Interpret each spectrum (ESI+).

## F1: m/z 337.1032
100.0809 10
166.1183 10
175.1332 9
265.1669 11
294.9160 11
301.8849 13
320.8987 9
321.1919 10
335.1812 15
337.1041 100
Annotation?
No annotation. RT 3.9 min.

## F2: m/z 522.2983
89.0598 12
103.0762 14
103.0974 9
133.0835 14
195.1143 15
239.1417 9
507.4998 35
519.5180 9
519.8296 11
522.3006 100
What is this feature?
Low-mass fragments fit 103.0974 C3H11N4+, 89.0598 C4H9O2+. RT 4.1 min.

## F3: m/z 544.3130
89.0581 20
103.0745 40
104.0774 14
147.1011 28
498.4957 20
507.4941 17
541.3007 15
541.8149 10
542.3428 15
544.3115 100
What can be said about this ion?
Low-mass fragments fit 89.0581 C4H9O2+. RT 4.2 min.

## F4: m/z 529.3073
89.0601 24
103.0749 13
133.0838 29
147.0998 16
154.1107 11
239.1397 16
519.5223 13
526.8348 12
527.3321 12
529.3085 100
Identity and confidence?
Low-mass fragments fit 89.0601 C4H9O2+. RT 4.3 min.

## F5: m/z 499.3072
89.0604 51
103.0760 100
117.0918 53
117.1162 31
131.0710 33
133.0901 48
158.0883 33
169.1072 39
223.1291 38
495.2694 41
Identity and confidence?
Low-mass fragments fit 89.0604 C4H9O2+. RT 4.8 min.

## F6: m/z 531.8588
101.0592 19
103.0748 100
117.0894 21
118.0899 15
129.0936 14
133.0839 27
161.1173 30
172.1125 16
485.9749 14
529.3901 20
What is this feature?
Not annotated. RT 5.8 min.

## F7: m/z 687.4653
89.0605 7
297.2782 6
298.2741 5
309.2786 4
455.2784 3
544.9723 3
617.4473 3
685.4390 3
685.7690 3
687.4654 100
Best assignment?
Low-mass fragments fit 89.0605 C4H9O2+. RT 7.4 min.

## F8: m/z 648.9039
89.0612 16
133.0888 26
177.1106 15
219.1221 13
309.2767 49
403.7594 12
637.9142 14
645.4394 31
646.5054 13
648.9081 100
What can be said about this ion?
Low-mass fragments fit 89.0612 C4H9O2+. RT 7.4 min.

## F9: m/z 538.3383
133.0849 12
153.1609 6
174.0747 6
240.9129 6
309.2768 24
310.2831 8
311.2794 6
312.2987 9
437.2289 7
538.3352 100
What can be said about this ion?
No confident match or formula. RT 7.5 min.

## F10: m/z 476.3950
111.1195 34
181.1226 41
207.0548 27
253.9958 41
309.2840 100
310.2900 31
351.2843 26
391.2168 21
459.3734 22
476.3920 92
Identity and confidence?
Tentative composition C26H54NO6+. Some main peaks are unassigned, so the spectrum may be mixed. RT 8.1 min.

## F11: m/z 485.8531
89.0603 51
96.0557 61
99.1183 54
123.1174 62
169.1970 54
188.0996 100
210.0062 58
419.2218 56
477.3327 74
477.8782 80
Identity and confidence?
Low-mass fragments fit 169.1970 C12H25+, 99.1183 C7H15+, 89.0603 C4H9O2+. RT 8.4 min.

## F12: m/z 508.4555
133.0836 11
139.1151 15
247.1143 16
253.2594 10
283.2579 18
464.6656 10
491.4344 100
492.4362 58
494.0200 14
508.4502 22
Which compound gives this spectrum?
Ion formula C28H62NO6+; adduct and structure open. A better scan would help confirm this. RT 8.6 min.

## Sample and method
Species: Homo sapiens
Instrument: maXis
Material: facial skin swab
Method: C18 reverse phase, ESI positive, maXis
Clinical group: healthy
Extract: ethanol-water 1:1
Title: Shiseido skin samples
MassIVE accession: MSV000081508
